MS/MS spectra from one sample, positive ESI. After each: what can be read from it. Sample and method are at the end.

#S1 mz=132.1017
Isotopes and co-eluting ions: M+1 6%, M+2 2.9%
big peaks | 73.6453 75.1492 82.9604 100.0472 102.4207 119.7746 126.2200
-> Ion formula C6H14NO2+; adduct and structure open. A better scan would help confirm this. Much of the strong signal is not assigned to this ion. tR 124 s. Energy setting: 40.

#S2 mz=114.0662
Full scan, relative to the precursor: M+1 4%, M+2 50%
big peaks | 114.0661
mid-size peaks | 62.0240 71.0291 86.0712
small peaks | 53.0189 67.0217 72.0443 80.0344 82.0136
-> Best ion formula, uncertain: C4H8N3O+. The call may need more than this one scan. tR 130 s. Energy setting: 40.

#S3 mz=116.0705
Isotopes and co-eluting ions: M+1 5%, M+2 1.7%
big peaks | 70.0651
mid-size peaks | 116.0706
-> Ion C5H10NO2+, likely [M+H]+ of C5H9NO2; structure open. A better scan would help confirm this. (p = 0.73). tR 133 s. Energy setting: 40.
Fragment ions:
- 70.0651 = C4H8N+ (CH2O2 lost)
- 116.0706 = C5H10NO2+ (precursor)
Possible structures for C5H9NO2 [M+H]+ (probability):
- Proline, O=C(O)C1CCCN1 (0.31)
- Allylglycine, C=CCC(N)C(=O)O (0.03)
- other (0.66)

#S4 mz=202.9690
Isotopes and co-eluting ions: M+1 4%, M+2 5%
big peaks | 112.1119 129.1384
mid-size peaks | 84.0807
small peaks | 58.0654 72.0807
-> No annotation. tR 135 s. Energy setting: 40.

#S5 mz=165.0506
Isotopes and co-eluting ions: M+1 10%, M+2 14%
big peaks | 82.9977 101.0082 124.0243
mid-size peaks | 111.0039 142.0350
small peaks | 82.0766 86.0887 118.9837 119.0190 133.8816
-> Reads as magnesium adduct ion (MgC6H9N2O2+). (p = 0.87). tR 138 s. Energy setting: 40.

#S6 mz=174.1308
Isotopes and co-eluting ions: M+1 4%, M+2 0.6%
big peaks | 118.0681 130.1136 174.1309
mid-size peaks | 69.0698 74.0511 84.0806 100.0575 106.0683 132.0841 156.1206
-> Best ion formula, uncertain: C9H20NS+. The call may need more than this one scan. tR 140 s. Energy setting: 40.

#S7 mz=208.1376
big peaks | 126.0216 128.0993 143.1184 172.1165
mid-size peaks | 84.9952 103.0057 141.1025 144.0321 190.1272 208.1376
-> Neutral losses: H2O to 190.1272, 2 H2O to 172.1165. tR 147 s. Energy setting: 40.

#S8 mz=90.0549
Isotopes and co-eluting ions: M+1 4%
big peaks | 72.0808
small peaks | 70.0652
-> Ion formula C3H8NO2+; adduct and structure open. Much of the strong signal is not assigned to this ion. tR 148 s. Energy setting: 40.

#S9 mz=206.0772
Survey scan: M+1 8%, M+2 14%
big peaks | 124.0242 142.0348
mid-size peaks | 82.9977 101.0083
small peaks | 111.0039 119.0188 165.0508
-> Reads as magnesium adduct ion (MgC8H12N3O2+). (p = 0.51). tR 150 s. Energy setting: 40.

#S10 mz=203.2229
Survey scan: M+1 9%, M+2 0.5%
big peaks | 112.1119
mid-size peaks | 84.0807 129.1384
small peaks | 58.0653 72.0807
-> Ion formula C10H27N4+; adduct and structure open. Much of the strong signal is not assigned to this ion. tR 152 s. Energy setting: 40.

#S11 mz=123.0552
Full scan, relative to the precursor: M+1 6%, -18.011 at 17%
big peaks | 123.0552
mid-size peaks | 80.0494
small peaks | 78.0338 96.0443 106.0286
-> [M+H]+ of C6H6N2O; probably Nicotinamide, NC(=O)c1cccnc1 or a near isomer. (p = 0.73). tR 157 s. Energy setting: 40.
Fragment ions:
- 78.0338 = C5H4N+ (CH3NO lost)
- 80.0494 = C5H6N+ (HNCO lost)
- 96.0443 = C5H6NO+ (HCN lost)
- 106.0286 = C6H4NO+ (NH3 lost)
- 123.0552 = C6H7N2O+ (precursor)
Possible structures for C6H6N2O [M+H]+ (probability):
- Nicotinamide, NC(=O)c1cccnc1 (0.45)
- other (0.55)

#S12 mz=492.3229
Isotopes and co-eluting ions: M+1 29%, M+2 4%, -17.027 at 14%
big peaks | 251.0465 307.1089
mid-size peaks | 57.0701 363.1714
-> Best ion formula, uncertain: C28H47NO4P+. (p = 0.68). tR 167 s. Energy setting: 40.
Fragment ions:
- 57.0701 = C4H9+
- 251.0465 = C12H12O4P+
- 307.1089 = C16H20O4P+
- 363.1714 = C20H28O4P+
Possible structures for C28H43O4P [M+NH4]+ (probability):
- bis(2,4-ditert-butylphenyl) hydrogen phosphate, CC(C)(C)c1ccc(OP(=O)(O)Oc2ccc(C(C)(C)C)cc2C(C)(C)C)c(C(C)(C)C)c1 (0.12)
- other (0.88)

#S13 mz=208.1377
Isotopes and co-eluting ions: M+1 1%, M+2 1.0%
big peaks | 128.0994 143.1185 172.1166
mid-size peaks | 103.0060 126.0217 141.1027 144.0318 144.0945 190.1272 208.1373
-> Neutral losses: H2O to 190.1272, 2 H2O to 172.1166. tR 170 s. Energy setting: 40.

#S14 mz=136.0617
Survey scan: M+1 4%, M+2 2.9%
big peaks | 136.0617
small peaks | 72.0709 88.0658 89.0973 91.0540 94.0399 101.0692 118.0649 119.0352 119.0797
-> Ion formula C5H6N5+; adduct and structure open. tR 170 s. Energy setting: 40.

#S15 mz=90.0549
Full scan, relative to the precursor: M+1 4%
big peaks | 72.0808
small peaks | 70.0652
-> Best ion formula, uncertain: C3H8NO2+. Much of the strong signal is not assigned to this ion. tR 172 s. Energy setting: 40.

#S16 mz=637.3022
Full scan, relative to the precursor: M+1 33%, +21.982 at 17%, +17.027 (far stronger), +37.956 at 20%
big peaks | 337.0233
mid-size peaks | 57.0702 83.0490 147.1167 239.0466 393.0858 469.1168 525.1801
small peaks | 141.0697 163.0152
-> Best ion formula, uncertain: C33H51O8P2+. (p = 0.66). tR 174 s. Energy setting: 40.
Fragment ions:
- 57.0702 = C4H9+
- 83.0490 = C5H7O+
- 141.0697 = C11H9+
- 147.1167 = C11H15+
- 163.0152 = C5H8O4P+
- 239.0466 = C11H12O4P+
- 337.0233 = C11H15O8P2+
- 393.0858 = C15H23O8P2+
- 469.1168 = C21H27O8P2+
- 525.1801 = C25H35O8P2+
Possible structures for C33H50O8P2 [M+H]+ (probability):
- CC(C)(C)c1ccc(OP2(=O)OCC3(CO2)COP(=O)(Oc2ccc(C(C)(C)C)cc2C(C)(C)C)OC3)c(C(C)(C)C)c1 (0.49)
- other (0.51)

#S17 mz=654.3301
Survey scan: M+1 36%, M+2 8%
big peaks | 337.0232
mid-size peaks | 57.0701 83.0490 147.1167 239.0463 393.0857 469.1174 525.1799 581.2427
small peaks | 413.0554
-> Ion C33H54NO8P2+, likely [M+NH4]+ of C33H50O8P2; structure open. (p = 0.74). tR 182 s. Energy setting: 40.
Fragment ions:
- 57.0701 = C4H9+
- 83.0490 = C5H7O+
- 147.1167 = C11H15+
- 239.0463 = C11H12O4P+
- 337.0232 = C11H15O8P2+
- 393.0857 = C15H23O8P2+
- 413.0554 = C17H19O8P2+
- 469.1174 = C21H27O8P2+
- 525.1799 = C25H35O8P2+
- 581.2427 = C29H43O8P2+ (C4H11N lost)
Possible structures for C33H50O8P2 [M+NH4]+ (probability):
- CC(C)(C)c1ccc(OP2(=O)OCC3(CO2)COP(=O)(Oc2ccc(C(C)(C)C)cc2C(C)(C)C)OC3)c(C(C)(C)C)c1 (0.39)
- other (0.61)

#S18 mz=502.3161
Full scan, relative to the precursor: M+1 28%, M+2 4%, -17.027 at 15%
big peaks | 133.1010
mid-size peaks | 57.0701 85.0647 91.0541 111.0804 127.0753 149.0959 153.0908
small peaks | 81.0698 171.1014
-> Likely CCCc1ccc(C2OC(C(O)CO)C3OC(c4ccc(CCC)cc4)OC(CCC)C3O2)cc1 (C29H40O6, [M+NH4]+). (p = 0.80). tR 182 s. Energy setting: 40.
Fragment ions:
- 57.0701 = C4H9+
- 81.0698 = C6H9+
- 85.0647 = C5H9O+
- 91.0541 = C7H7+ benzyl/tropylium
- 111.0804 = C7H11O+
- 127.0753 = C7H11O2+
- 133.1010 = C10H13+
- 149.0959 = C10H13O+
- 153.0908 = C9H13O2+
- 171.1014 = C9H15O3+
Possible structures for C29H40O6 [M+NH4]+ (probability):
- CCCc1ccc(C2OC(C(O)CO)C3OC(c4ccc(CCC)cc4)OC(CCC)C3O2)cc1 (0.80)
- other (0.20)

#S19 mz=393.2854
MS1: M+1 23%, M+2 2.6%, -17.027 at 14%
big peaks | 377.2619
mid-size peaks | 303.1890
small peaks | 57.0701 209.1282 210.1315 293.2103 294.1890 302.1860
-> Best ion formula, uncertain: C21H37N4O3+. Much of the strong signal is not assigned to this ion. tR 184 s. Energy setting: 40.

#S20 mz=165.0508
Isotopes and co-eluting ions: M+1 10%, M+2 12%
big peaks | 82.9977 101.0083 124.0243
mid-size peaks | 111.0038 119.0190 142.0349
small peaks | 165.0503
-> Reads as magnesium adduct ion (MgC6H9N2O2+). (p = 0.87). tR 185 s. Energy setting: 40.

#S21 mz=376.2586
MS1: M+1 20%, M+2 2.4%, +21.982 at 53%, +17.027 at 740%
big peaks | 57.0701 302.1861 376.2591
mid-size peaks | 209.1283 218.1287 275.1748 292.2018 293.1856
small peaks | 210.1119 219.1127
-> Likely CC(C)(C)C(=O)Nc1cc(NC(=O)C(C)(C)C)cc(NC(=O)C(C)(C)C)c1 (C21H33N3O3, [M+H]+). (p = 0.75). tR 185 s. Energy setting: 40.
Fragment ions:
- 57.0701 = C4H9+ from *C(C)(C)C
- 209.1283 = C11H17N2O2+
- 210.1119 = C11H16NO3+
- 218.1287 = C12H16N3O+
- 219.1127 = C12H15N2O2+
- 275.1748 = C16H23N2O2+ from *c1cc(NC(=O)C(C)(C)C)cc(NC(=O)C(C)(C)C)c1
- 292.2018 = C16H26N3O2+ from *Nc1cc(NC(=O)C(C)(C)C)cc(NC(=O)C(C)(C)C)c1
- 293.1856 = C16H25N2O3+ (C5H9N lost)
- 302.1861 = C17H24N3O2+ (C4H10O lost)
- 376.2591 = C21H34N3O3+ (precursor)
Possible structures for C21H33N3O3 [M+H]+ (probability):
- CC(C)(C)C(=O)Nc1cc(NC(=O)C(C)(C)C)cc(NC(=O)C(C)(C)C)c1 (0.75)
- other (0.25)

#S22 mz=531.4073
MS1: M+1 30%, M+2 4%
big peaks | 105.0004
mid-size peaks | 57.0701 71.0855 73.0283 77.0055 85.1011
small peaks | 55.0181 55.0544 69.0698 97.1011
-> [M+H]+ of C30H58O5S; probably CCCCCCCCCCCCOC(=O)CCSCCC(=O)OCCCCCCC(O)CCCCC or a near isomer. Class: Carboxylic acids and derivatives. (p = 0.87). tR 187 s. Energy setting: 40.
Fragment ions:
- 55.0181 = C3H3O+
- 57.0701 = C4H9+
- 69.0698 = C5H9+
- 71.0855 = C5H11+
- 73.0283 = C3H5O2+
- 77.0055 = C2H5OS+
- 85.1011 = C6H13+
- 105.0004 = C3H5O2S+
Possible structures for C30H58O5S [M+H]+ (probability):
- Didodecyl 3,3'-sulphinylbispropionate, CCCCCCCCCCCCOC(=O)CC[S+]([O-])CCC(=O)OCCCCCCCCCCCC (0.30)
- CCCCCCCCCCCCOC(=O)CCSCCC(=O)OCCCCCCC(O)CCCCC (0.05)
- CCCCCCCCCCCCOC(=O)CCSCC(O)C(=O)OCCCCCCCCCCCC (0.04)
- CC(C)CCCCCCCCCOC(=O)CC[S+]([O-])CCC(=O)OCCCCCCCCCC(C)C (in silico) (0.03)
- CCCCCCCCCCCCOC(=O)CCSCCC(=O)OCCCCCCCCCCCCO (in silico) (0.03)
- other (0.55)

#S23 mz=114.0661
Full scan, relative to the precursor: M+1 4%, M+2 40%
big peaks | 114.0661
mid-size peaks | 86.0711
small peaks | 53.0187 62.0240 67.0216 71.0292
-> Ion C4H8N3O+, likely [M+H]+ of C4H7N3O; structure open. tR 188 s. Energy setting: 40.

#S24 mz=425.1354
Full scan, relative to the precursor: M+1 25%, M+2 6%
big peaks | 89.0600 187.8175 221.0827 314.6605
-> Best ion formula, uncertain: C22H26KO6+. Another ion of the same compound would help confirm this. tR 192 s. Energy setting: 40.

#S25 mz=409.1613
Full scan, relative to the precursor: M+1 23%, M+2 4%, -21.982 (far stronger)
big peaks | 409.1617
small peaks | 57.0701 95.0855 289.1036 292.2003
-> Best ion formula, uncertain: C22H26NaO6+. (p = 0.83). tR 195 s. Energy setting: 40.
Fragment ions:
- 57.0701 = C4H9+
- 95.0855 = C7H11+
- 289.1036 = C14H18NaO5+
- 409.1617 = C22H26NaO6+ (precursor)
Possible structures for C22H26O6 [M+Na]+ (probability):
- Cc1ccc(C2OC3COC(c4ccc(C)cc4)OC3C(C(O)CO)O2)cc1 (0.35)
- other (0.65)

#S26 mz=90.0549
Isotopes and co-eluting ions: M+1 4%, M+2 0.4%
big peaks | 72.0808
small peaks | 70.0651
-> Ion formula C3H8NO2+; adduct and structure open. Much of the strong signal is not assigned to this ion. tR 197 s. Energy setting: 40.

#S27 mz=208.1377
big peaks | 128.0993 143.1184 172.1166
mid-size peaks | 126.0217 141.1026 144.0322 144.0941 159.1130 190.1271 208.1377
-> Neutral losses: H2O to 190.1271, 2 H2O to 172.1166. tR 200 s. Energy setting: 40.

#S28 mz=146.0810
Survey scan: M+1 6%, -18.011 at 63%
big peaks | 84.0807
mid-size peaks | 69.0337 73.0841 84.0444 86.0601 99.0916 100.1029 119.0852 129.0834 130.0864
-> Ion C6H12NO3+, likely [M+H]+ of C6H11NO3; structure open. tR 200 s. Energy setting: 40.

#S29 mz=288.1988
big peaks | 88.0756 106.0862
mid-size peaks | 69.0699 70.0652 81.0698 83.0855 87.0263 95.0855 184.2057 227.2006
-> [M+H]+ of C15H29NO2S; a weak lead is 2-undecyl-1,3-thiazolidine-4-carboxylic Acid, CCCCCCCCCCCC1NC(C(=O)O)CS1 or something close to it. A better scan would help confirm this. (p = 0.51) The spectrum may be mixed. tR 202 s. Energy setting: 40.
Fragment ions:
- 69.0699 = C5H9+
- 70.0652 = C4H8N+
- 81.0698 = C6H9+
- 83.0855 = C6H11+
- 87.0263 = C4H7S+
- 88.0756 = C4H10NO+
- 95.0855 = C7H11+
- 106.0862 = C4H12NO2+
- 184.2057 = C12H26N+
- 227.2006 = C14H27O2+ (CH3NS lost)
Possible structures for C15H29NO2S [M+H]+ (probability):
- 2-undecyl-1,3-thiazolidine-4-carboxylic Acid, CCCCCCCCCCCC1NC(C(=O)O)CS1 (0.51)
- other (0.49)

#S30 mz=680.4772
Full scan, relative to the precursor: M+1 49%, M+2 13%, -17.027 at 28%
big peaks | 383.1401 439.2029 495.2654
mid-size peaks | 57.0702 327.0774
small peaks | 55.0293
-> Likely Tris(2,4-di-tert-butylphenyl)phosphate, CC(C)(C)c1ccc(OP(=O)(Oc2ccc(C(C)(C)C)cc2C(C)(C)C)Oc2ccc(C(C)(C)C)cc2C(C)(C)C)c(C(C)(C)C)c1 (C42H63O4P, [M+NH4]+). (p = 0.78). tR 203 s. Energy setting: 40.
Fragment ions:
- 57.0702 = C4H9+ from *C(C)(C)C
- 327.0774 = C18H16O4P+
- 383.1401 = C22H24O4P+
- 439.2029 = C26H32O4P+
- 495.2654 = C30H40O4P+
Possible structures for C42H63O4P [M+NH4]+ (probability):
- Tris(2,4-di-tert-butylphenyl)phosphate, CC(C)(C)c1ccc(OP(=O)(Oc2ccc(C(C)(C)C)cc2C(C)(C)C)Oc2ccc(C(C)(C)C)cc2C(C)(C)C)c(C(C)(C)C)c1 (0.78)
- other (0.22)

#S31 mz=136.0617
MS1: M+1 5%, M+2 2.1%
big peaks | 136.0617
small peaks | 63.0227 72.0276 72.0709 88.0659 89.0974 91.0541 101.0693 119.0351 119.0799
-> Ion formula C5H6N5+; adduct and structure open. tR 205 s. Energy setting: 40.

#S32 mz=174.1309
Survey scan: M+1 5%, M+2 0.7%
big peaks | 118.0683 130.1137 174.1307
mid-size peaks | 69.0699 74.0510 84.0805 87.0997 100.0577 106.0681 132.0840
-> Best ion formula, uncertain: C9H20NS+. The call may need more than this one scan. (p = 0.81). tR 205 s. Energy setting: 40.
Fragment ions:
- 69.0699 = C5H9+
- 84.0805 = C5H10N+ (C4H10S lost)
- 106.0681 = C4H12NS+ (C5H8 lost)
- 118.0683 = C5H12NS+ (C4H8 lost)
- 132.0840 = C6H14NS+ (C3H6 lost)
- 174.1307 = C9H20NS+ (precursor)

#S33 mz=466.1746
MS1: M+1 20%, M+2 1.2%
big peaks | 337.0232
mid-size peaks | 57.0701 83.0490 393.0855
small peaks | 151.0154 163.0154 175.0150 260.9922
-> Small ions: 83.0490 C5H7O+, 57.0701 C4H9+. tR 207 s. Energy setting: 40.

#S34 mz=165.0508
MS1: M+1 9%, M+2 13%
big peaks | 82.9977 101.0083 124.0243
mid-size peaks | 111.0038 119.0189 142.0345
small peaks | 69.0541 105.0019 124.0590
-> Reads as magnesium adduct ion (MgC6H9N2O2+). (p = 0.87). tR 208 s. Energy setting: 40.

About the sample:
Organism or sample type: Mus musculus
Instrument: Thermo Q Exactive Orbitrap
This injection: genotype: wild type; extract: 80% methanol; material: embryonic stem cell derived eye organoids; strain: Rx-GFP knock-in EB5 embryonic stem cell line; treatment: none (no isotopic labeling); chromatography: HILIC; XBridge BEH Amide (100 x 3.0mm, 3.5um)
Project: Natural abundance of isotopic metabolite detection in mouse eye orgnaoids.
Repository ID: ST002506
